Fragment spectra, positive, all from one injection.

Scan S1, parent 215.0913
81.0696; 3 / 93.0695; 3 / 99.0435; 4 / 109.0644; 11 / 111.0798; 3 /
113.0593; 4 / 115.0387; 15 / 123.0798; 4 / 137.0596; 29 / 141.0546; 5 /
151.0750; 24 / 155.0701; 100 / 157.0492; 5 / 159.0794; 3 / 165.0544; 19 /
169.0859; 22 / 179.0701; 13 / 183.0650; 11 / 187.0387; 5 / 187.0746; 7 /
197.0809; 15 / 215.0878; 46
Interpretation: Likely formula C10H14O5 ([M+H]+, ion C10H15O5+). This scan alone may not settle the call. Elutes at 163 s.
Peak formulas, by exact mass: 197.0809 = C10H13O4+ (H2O lost) | 183.0650 = C9H11O4+ (CH4O lost) | 179.0701 = C10H11O3+ (2 H2O lost) | 169.0859 = C9H13O3+ (CH2O2 lost) | 165.0544 = C9H9O3+ (CH6O2 lost) | 157.0492 = C7H9O4+ (C3H6O lost) | 155.0701 = C8H11O3+ (C2H4O2 lost) | 151.0750 = C9H11O2+ (CH2O2 + H2O lost) | 141.0546 = C7H9O3+ (C3H6O2 lost) | 137.0596 = C8H9O2+ (C2H6O3 lost) | 115.0387 = C5H7O3+ | 113.0593 = C6H9O2+ | 109.0644 = C7H9O+

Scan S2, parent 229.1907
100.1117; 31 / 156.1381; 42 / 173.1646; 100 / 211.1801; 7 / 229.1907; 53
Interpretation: Likely N-[6-(propanoylamino)hexyl]propanamide, CCC(=O)NCCCCCCNC(=O)CC (C12H24N2O2, [M+H]+). Class: Carboxylic acids and derivatives. Elutes at 226 s.
Candidates for C12H24N2O2 [M+H]+, with the chance of each: 74% N-[6-(propanoylamino)hexyl]propanamide, CCC(=O)NCCCCCCNC(=O)CC | 26% other
Peak formulas, by exact mass: 229.1907 = precursor | 211.1801 = C12H23N2O+ (H2O lost) | 173.1646 = C9H21N2O+ (C3H4O lost) | 156.1381 = C9H18NO+ (C3H7NO lost) | 100.1117 = C6H14N+

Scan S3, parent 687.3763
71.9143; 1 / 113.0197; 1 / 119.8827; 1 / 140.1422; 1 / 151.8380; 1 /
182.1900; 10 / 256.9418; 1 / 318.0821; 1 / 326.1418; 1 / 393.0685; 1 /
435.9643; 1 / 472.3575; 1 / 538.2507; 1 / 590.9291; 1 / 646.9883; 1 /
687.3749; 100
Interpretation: Best ion formula, uncertain: C29H60NaO16+. Another ion of the same compound would help confirm this. Elutes at 244 s.

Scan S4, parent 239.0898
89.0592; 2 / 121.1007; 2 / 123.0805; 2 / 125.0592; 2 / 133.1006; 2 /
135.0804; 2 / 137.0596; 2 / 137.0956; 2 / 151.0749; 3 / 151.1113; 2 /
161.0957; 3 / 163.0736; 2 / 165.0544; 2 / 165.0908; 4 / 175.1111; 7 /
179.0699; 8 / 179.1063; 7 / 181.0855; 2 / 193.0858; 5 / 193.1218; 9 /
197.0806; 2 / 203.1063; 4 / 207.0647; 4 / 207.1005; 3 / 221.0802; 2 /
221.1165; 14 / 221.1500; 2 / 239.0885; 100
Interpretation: Losses from the precursor: H2O to 221.0802, CH4O to 207.0647, C2H4O2 to 179.0699. By mass alone: 165.0908 C10H13O2+, 151.1113 C10H15O+, 137.0956 C9H13O+, 137.0596 C8H9O2+, 135.0804 C9H11O+, 133.1006 C10H13+, 125.0592 C7H9O2+, 123.0805 C8H11O+, 121.1007 C9H13+, 89.0592 C4H9O2+. Elutes at 282 s.

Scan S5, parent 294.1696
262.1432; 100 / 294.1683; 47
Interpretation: Best ion formula, uncertain: C16H24NO4+. Another ion of the same compound would help confirm this. Elutes at 309 s.
Peak formulas, by exact mass: 294.1683 = precursor | 262.1432 = C15H20NO3+ (CH4O lost)

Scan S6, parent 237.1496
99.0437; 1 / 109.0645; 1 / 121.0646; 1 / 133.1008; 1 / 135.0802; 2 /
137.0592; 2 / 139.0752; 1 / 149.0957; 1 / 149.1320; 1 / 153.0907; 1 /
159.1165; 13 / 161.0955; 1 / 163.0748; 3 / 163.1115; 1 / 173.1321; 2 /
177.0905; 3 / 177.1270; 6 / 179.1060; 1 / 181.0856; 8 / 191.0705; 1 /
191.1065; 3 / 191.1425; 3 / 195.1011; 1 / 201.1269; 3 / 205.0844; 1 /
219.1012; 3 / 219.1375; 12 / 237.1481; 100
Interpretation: Losses from the precursor: C2H6O to 191.1065. By mass alone: 173.1321 C13H17+, 163.1115 C11H15O+, 159.1165 C12H15+, 153.0907 C9H13O2+, 149.1320 C11H17+, 149.0957 C10H13O+, 139.0752 C8H11O2+, 135.0802 C9H11O+, 133.1008 C10H13+, 121.0646 C8H9O+, 109.0645 C7H9O+, 99.0437 C5H7O2+. Elutes at 322 s.

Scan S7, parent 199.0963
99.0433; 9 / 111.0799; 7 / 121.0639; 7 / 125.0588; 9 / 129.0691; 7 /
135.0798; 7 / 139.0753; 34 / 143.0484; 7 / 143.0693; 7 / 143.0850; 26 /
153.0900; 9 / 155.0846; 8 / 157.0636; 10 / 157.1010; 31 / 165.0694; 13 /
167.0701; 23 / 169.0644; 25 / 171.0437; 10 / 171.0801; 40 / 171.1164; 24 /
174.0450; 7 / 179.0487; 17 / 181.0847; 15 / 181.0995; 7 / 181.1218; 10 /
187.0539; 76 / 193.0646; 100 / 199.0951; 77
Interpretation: The ion is C10H15O4+. This scan alone may not settle the call. Elutes at 328 s.

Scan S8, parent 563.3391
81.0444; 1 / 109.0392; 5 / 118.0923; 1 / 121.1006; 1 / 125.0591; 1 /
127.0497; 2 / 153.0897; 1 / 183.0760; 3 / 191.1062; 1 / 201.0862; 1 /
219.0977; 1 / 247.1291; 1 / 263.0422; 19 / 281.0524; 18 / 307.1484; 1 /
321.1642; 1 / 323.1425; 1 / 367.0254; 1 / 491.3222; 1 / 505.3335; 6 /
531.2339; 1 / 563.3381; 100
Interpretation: Best ion formula, uncertain: C26H52NaO11+. Another ion of the same compound would help confirm this. Elutes at 446 s.

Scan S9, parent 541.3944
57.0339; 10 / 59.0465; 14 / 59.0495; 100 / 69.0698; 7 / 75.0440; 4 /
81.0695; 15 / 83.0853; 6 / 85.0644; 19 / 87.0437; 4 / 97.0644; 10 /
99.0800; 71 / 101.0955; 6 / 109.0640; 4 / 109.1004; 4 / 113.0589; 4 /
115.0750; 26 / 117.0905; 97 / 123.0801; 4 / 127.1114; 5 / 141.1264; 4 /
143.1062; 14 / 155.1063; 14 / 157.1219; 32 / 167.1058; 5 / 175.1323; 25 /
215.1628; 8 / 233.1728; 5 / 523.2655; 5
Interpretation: Likely PPG (9), CC(O)COC(C)COC(C)COC(C)COC(C)COC(C)COC(C)COC(C)COC(C)CO (C27H56O10, [M+H]+). Elutes at 478 s.
Candidates for C27H56O10 [M+H]+, with the chance of each: 73% PPG (9), CC(O)COC(C)COC(C)COC(C)COC(C)COC(C)COC(C)COC(C)COC(C)CO | 27% other
Peak formulas, by exact mass: 215.1628 = C12H23O3+ | 175.1323 = C9H19O3+ | 167.1058 = C10H15O2+ | 157.1219 = C9H17O2+ | 155.1063 = C9H15O2+ | 143.1062 = C8H15O2+ | 141.1264 = C9H17O+ | 127.1114 = C8H15O+ | 117.0905 = C6H13O2+ | 115.0750 = C6H11O2+ | 113.0589 = C6H9O2+ | 109.1004 = C8H13+ | 101.0955 = C6H13O+ | 99.0800 = C6H11O+ | 97.0644 = C6H9O+ | 85.0644 = C5H9O+ | 83.0853 = C6H11+ | 81.0695 = C6H9+ | 69.0698 = C5H9+ | 59.0495 = C3H7O+ | 57.0339 = C3H5O+

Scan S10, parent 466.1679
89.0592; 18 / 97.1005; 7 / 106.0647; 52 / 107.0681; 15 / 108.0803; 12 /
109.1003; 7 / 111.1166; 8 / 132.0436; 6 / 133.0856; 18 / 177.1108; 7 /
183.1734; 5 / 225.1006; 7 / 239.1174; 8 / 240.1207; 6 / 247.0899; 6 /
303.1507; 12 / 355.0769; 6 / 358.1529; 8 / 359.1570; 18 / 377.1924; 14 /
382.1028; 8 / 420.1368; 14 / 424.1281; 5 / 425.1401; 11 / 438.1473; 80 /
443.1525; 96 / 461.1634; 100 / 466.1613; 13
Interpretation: By mass alone: 133.0856 C6H13O3+, 132.0436 C8H6NO+, 111.1166 C8H15+, 108.0803 C7H10N+, 106.0647 C7H8N+, 97.1005 C7H13+, 89.0592 C4H9O2+. Often a marker: 133.0856 (polyethylene glycol unit), 89.0592 (polyethylene glycol unit); isomers are possible. Elutes at 548 s.

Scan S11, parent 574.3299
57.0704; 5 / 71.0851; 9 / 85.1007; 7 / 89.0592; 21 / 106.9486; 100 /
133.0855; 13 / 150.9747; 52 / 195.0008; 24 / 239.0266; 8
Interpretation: Best ion formula, uncertain: C26H57BrNO7+. Elutes at 649 s.
Peak formulas, by exact mass: 239.0266 = C8H16BrO3+ | 195.0008 = C6H12BrO2+ | 150.9747 = C4H8BrO+ | 106.9486 = C2H4Br+ | 85.1007 = C6H13+ | 71.0851 = C5H11+ | 57.0704 = C4H9+

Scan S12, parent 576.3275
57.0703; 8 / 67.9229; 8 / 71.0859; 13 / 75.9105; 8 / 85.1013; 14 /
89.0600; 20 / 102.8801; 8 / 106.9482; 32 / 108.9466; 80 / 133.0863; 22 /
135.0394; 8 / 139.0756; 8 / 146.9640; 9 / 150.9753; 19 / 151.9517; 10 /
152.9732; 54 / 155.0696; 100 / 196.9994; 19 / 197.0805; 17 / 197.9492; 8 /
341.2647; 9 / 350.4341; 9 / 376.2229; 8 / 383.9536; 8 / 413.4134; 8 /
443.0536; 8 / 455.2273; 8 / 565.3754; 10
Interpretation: By mass alone: 155.0696 C8H11O3+, 89.0600 C4H9O2+, 85.1013 C6H13+, 71.0859 C5H11+. Often a marker: 89.0600 (polyethylene glycol unit); isomers are possible. Elutes at 649 s.

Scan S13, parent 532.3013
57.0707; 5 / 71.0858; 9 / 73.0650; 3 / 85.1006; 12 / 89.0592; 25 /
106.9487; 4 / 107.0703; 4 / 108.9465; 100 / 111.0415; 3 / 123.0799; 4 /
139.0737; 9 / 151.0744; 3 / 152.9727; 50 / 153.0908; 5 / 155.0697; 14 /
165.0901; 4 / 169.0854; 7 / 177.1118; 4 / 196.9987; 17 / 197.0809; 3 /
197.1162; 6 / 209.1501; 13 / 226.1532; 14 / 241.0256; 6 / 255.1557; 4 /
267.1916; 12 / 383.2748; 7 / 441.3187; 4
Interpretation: By mass alone: 155.0697 C8H11O3+, 89.0592 C4H9O2+, 85.1006 C6H13+, 71.0858 C5H11+. Often a marker: 89.0592 (polyethylene glycol unit); isomers are possible. Elutes at 651 s.

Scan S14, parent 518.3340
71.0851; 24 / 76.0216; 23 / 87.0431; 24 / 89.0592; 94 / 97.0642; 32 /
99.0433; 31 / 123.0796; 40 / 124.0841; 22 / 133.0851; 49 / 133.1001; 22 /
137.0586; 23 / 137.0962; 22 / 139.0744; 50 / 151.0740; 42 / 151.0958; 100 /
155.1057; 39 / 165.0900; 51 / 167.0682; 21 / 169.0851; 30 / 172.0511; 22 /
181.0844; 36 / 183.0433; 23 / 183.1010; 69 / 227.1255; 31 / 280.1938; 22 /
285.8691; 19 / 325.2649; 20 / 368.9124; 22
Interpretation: By mass alone: 155.1057 C9H15O2+, 151.0958 C6H15O4+, 137.0962 C9H13O+, 133.0851 C6H13O3+, 123.0796 C8H11O+, 99.0433 C5H7O2+, 97.0642 C6H9O+, 89.0592 C4H9O2+, 71.0851 C5H11+. Often a marker: 133.0851 (polyethylene glycol unit), 89.0592 (polyethylene glycol unit); isomers are possible. Elutes at 661 s.

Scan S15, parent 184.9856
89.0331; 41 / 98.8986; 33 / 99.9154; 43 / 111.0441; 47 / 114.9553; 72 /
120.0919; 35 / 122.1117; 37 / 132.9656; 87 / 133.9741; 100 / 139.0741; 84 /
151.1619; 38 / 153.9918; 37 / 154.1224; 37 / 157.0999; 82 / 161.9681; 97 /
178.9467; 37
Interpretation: Likely inorganic or metal-containing ion. This scan alone may not settle the call. Elutes at 948 s.

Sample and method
Source given for the study: environmental samples
Mass spectrometer: LTQ Orbitrap Elite
Material: sea spray aerosol on filter
Project: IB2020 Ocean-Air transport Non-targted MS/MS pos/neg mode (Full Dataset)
